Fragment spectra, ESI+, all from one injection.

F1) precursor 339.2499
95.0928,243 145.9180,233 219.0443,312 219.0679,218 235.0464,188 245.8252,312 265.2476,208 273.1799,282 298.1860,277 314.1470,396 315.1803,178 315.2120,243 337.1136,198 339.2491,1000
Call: Composition C18H36NaO4+; not identified further. This ion alone may not settle the call. Much of the strong signal is not assigned to this ion. Retention time: 7.1 min.

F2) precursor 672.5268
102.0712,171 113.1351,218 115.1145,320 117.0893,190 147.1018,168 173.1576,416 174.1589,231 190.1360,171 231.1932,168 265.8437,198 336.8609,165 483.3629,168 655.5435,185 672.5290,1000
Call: Best ion formula, uncertain: C34H74NO11+. This ion alone may not settle the call. Much of the strong signal is not assigned to this ion. Retention time: 7.1 min.

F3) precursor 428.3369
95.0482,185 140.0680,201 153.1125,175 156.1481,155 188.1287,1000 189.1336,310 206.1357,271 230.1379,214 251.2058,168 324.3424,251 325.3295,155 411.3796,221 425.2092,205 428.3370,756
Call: Best ion formula, uncertain: C24H46NO5+. This scan alone may not settle the call. Retention time: 7.1 min.

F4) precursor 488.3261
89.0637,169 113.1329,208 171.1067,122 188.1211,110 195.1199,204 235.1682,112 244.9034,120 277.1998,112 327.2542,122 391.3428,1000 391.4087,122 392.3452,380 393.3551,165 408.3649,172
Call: Tentatively CCCCCCCCCCCCCCOCCOCCOCCOCCOS(=O)(=O)O or a related isomer (C22H46O8S, [M+NH4]+). Class: Organic sulfuric acids and derivatives. This scan alone may not settle the call. Estimated probability 0.58. Retention time: 7.1 min.
Peak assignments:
391.3428 C22H47O5+ (H3NO3S lost)
327.2542 C19H35O4+
277.1998 C14H29O5+
235.1682 C15H23O2+
195.1199 C12H19S+
113.1329 C8H17+
Ranked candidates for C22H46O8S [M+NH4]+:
CCCCCCCCCCCCCCOCCOCCOCCOCCOS(=O)(=O)O (0.58)
other (0.42)

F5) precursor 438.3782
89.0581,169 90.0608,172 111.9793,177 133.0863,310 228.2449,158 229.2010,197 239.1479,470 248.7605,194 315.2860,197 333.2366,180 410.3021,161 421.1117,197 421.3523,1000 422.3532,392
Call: Composition C23H52NO6+; not identified further. This scan alone may not settle the call. Retention time: 7.1 min.

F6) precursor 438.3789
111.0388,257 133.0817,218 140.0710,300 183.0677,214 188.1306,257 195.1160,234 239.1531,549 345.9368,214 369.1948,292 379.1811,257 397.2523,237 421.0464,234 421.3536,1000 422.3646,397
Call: Composition C23H52NO6+; not identified further. This scan alone may not settle the call. Retention time: 7.2 min.

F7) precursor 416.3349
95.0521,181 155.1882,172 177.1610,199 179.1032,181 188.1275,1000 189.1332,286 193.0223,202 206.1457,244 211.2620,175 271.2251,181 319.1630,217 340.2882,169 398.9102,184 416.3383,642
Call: Composition C23H46NO5+; not identified further. This scan alone may not settle the call. Much of the strong signal is not assigned to this ion. Retention time: 7.2 min.

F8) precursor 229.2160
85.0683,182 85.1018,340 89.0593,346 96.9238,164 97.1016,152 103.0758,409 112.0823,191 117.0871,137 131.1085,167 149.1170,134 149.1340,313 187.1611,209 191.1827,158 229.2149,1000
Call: Composition C14H29O2+; not identified further. Retention time: 7.2 min.

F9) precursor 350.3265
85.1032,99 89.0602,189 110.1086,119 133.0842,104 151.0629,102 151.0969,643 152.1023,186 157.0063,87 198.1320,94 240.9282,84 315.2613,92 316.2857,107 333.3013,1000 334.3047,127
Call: Tentatively 2-[2-(2-tridecoxyethoxy)ethoxy]ethanol, CCCCCCCCCCCCCOCCOCCOCCO or a related isomer (C19H40O4, [M+NH4]+). Class: Organooxygen compounds. Estimated probability 0.51. Retention time: 7.3 min.
Peak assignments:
333.3013 C19H41O4+ (NH3 lost)
316.2857 C18H38NO3+ (CH6O lost)
151.0969 C6H15O4+
Ranked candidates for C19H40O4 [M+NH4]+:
2-[2-(2-tridecoxyethoxy)ethoxy]ethanol, CCCCCCCCCCCCCOCCOCCOCCO (0.51)
other (0.49)

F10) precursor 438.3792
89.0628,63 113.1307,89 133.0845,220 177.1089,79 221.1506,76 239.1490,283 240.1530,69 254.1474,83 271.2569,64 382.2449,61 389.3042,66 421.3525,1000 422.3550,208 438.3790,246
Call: Best ion formula, uncertain: C23H52NO6+. This ion alone may not settle the call. Estimated probability 0.84. Retention time: 7.3 min.
Peak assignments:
438.3790 C23H52NO6+ (precursor)
421.3525 C23H49O6+ (NH3 lost)
239.1490 C10H23O6+

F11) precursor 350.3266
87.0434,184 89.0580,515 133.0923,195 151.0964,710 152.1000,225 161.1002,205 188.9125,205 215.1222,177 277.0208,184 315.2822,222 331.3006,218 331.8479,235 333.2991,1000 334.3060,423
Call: Best ion formula, uncertain: C19H44NO4+. Much of the strong signal is not assigned to this ion. Retention time: 7.3 min.

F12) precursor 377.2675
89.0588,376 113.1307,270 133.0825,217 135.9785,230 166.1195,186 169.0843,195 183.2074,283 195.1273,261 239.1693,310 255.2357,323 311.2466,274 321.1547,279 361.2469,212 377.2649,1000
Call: Best ion formula, uncertain: C21H38NaO4+. This ion alone may not settle the call. Much of the strong signal is not assigned to this ion. Retention time: 7.3 min.

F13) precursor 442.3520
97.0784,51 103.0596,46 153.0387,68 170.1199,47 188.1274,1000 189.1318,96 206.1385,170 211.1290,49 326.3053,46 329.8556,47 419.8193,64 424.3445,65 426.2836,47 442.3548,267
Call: Best ion formula, uncertain: C25H48NO5+. Estimated probability 0.80. Retention time: 7.3 min.
Peak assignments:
442.3548 C25H48NO5+ (precursor)
424.3445 C25H46NO4+ (H2O lost)
326.3053 C20H40NO2+
206.1385 C9H20NO4+
188.1274 C9H18NO3+
Ranked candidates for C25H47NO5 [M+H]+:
CC(C)(C)C(=O)CCC(NC(=O)CCCCCCCCCCCCCCCO)C(=O)O (0.10)
other (0.90)

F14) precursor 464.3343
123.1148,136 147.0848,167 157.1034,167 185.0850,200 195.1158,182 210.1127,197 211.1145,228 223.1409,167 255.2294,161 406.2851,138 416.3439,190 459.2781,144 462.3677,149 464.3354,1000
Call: Composition C25H47NNaO5+; not identified further. This ion alone may not settle the call. Much of the strong signal is not assigned to this ion. Retention time: 7.3 min.

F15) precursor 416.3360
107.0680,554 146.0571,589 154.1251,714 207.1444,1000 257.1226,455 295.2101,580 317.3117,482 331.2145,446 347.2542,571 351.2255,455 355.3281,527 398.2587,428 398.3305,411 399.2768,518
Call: Composition C23H46NO5+; not identified further. This scan alone may not settle the call. Retention time: 7.3 min.

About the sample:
Sample origin: Homo sapiens
MS platform: maXis
Study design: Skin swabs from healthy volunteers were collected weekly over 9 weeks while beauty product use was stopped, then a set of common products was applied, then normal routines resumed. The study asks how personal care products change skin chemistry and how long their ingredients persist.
Clinical group: healthy
Method: C18 positive ESI, maXis Q-TOF
Time: week 5.5
Material: skin swab, Face
Treatment: common beauty products applied
Title: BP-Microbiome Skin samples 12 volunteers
